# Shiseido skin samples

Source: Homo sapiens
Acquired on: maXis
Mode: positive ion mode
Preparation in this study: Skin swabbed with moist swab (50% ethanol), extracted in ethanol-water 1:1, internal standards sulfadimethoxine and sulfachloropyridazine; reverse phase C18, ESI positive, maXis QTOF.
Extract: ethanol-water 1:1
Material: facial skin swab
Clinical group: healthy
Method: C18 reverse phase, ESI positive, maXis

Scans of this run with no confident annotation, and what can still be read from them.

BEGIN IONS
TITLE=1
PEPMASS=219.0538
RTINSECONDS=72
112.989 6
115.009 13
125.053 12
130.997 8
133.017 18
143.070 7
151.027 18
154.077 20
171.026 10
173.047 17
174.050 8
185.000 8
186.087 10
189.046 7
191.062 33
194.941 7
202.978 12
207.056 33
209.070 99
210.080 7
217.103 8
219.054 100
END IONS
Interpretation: Reads as calcium adduct ion (CaC7H15O5+). This scan alone may not settle the call.

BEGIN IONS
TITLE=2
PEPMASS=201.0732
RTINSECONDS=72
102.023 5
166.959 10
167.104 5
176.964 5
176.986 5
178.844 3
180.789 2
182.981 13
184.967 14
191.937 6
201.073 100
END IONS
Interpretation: Likely inorganic or metal-containing ion. This scan alone may not settle the call.

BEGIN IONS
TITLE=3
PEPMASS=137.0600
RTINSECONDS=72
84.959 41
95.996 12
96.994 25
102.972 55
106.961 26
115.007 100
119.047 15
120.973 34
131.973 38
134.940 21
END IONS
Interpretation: Ion formula C8H9O2+; adduct and structure open. This scan alone may not settle the call. Some main peaks are unassigned, so the spectrum may be mixed.

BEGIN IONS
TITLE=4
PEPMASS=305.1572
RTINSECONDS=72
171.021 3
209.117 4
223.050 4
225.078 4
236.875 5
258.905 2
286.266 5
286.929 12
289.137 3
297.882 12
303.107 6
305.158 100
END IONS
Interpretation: Tentative composition C12H26NaO7+. Another ion of the same compound would help confirm this.

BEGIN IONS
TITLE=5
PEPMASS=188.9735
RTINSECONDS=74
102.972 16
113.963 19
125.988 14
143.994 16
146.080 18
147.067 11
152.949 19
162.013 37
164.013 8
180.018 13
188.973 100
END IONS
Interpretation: Likely inorganic or metal-containing ion. This scan alone may not settle the call.

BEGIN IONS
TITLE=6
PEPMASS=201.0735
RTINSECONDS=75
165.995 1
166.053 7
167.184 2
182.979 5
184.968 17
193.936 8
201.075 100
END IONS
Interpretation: Likely inorganic or metal-containing ion. This scan alone may not settle the call.

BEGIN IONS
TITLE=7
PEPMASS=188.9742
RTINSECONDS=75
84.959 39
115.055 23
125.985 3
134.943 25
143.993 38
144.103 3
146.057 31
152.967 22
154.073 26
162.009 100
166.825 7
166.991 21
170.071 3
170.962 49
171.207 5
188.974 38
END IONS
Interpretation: Likely inorganic or metal-containing ion. This scan alone may not settle the call.

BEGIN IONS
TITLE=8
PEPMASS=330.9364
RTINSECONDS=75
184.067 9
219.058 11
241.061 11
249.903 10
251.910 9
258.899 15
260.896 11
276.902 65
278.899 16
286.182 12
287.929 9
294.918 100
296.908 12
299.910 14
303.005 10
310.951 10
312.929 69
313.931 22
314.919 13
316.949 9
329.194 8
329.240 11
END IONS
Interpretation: Neutral losses: 2 H2O to 294.918, 3 H2O to 276.902.

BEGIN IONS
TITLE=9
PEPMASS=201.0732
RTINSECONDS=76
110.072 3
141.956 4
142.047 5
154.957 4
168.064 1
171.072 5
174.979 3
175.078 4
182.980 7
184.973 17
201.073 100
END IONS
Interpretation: Likely inorganic or metal-containing ion. This scan alone may not settle the call.

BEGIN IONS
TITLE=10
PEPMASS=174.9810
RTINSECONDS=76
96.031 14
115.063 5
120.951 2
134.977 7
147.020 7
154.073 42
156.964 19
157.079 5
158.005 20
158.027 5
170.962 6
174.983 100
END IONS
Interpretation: Likely inorganic or metal-containing ion. This scan alone may not settle the call.

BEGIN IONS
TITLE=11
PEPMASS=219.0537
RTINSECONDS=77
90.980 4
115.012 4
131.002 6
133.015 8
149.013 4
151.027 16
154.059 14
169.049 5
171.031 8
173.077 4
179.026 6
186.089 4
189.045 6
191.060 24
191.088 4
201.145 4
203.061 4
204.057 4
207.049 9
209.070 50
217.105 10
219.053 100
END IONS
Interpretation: Reads as calcium adduct ion (CaC7H15O5+). This scan alone may not settle the call.

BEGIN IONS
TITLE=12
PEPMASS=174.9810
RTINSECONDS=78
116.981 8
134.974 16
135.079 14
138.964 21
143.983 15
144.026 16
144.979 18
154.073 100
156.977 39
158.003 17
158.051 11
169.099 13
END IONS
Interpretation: Likely inorganic or metal-containing ion. This scan alone may not settle the call.

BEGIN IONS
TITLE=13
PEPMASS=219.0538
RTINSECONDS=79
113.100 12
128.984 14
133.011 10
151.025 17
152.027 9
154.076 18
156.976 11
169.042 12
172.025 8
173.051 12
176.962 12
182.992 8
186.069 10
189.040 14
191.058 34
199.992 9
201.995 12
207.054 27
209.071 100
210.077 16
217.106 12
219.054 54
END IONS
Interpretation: Likely metal adduct ion.

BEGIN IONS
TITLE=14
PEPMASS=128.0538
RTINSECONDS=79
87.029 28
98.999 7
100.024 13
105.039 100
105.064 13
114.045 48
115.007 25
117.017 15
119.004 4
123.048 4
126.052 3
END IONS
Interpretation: Tentative composition C6H10NS+. This scan alone may not settle the call. Some main peaks are unassigned, so the spectrum may be mixed.

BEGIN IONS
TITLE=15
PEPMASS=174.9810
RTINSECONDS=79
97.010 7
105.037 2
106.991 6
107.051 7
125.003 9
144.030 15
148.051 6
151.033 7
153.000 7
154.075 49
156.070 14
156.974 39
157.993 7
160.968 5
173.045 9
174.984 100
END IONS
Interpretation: Likely inorganic or metal-containing ion. This scan alone may not settle the call.

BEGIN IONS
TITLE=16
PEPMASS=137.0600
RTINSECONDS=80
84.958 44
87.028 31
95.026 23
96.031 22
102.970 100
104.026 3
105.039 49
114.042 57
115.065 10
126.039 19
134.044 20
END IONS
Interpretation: Ion formula C8H9O2+; adduct and structure open. This scan alone may not settle the call. Some main peaks are unassigned, so the spectrum may be mixed.

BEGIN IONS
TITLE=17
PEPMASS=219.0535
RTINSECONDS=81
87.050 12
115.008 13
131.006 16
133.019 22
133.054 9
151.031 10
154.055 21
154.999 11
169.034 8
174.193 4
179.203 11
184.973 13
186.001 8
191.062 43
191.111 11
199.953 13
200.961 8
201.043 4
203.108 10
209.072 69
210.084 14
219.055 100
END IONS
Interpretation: Reads as calcium adduct ion (CaC7H15O5+). This scan alone may not settle the call.

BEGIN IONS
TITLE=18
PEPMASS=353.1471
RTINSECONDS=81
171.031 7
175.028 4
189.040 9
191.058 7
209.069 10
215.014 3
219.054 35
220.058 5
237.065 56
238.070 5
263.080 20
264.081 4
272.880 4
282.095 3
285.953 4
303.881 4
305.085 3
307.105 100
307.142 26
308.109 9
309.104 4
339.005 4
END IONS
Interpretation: Likely metal adduct ion.

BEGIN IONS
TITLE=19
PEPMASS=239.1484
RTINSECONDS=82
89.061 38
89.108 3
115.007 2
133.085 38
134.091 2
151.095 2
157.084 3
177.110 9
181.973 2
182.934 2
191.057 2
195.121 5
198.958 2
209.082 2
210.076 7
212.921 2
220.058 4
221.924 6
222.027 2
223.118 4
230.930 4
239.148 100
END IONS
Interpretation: Likely pentaethylene glycol, OCCOCCOCCOCCOCCO (C10H22O6, [M+H]+). Class: Organooxygen compounds. This scan alone may not settle the call.
Peak assignments: 89.061 = C4H9O2+ from *CCOCCO | 133.085 = C6H13O3+ from *CCOCCOCCO | 195.121 = C8H19O5+ loss of C2H4O | 223.118 = C9H19O6+ loss of CH4 | 239.148 = precursor
Candidates for C10H22O6 [M+H]+, with the chance of each: pentaethylene glycol, OCCOCCOCCOCCOCCO 0.83 | none of these 0.17

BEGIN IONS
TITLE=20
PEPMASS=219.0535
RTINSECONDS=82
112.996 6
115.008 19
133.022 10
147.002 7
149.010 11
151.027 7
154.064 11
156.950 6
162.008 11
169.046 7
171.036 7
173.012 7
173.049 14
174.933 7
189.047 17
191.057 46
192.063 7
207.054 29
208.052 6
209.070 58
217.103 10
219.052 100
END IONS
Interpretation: Reads as calcium adduct ion (CaC7H15O5+).

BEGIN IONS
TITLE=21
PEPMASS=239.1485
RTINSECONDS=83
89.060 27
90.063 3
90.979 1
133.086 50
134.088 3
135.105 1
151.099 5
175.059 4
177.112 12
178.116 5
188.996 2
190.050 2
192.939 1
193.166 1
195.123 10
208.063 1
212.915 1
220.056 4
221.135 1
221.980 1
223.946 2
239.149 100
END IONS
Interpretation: Likely pentaethylene glycol, OCCOCCOCCOCCOCCO (C10H22O6, [M+H]+). This scan alone may not settle the call.
Peak assignments: 89.060 = C4H9O2+ from *CCOCCO | 133.086 = C6H13O3+ from *CCOCCOCCO | 177.112 = C8H17O4+ from *CCOCCOCCOCCO | 195.123 = C8H19O5+ loss of C2H4O | 239.149 = precursor
Candidates for C10H22O6 [M+H]+, with the chance of each: pentaethylene glycol, OCCOCCOCCOCCOCCO 0.86 | none of these 0.14

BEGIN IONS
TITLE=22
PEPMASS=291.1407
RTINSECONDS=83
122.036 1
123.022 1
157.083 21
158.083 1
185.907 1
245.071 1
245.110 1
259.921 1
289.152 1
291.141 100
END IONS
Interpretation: Likely formula C11H24O7 ([M+Na]+, ion C11H24NaO7+). Another ion of the same compound would help confirm this.
Peak assignments: 157.083 = C6H14NaO3+ | 291.141 = precursor
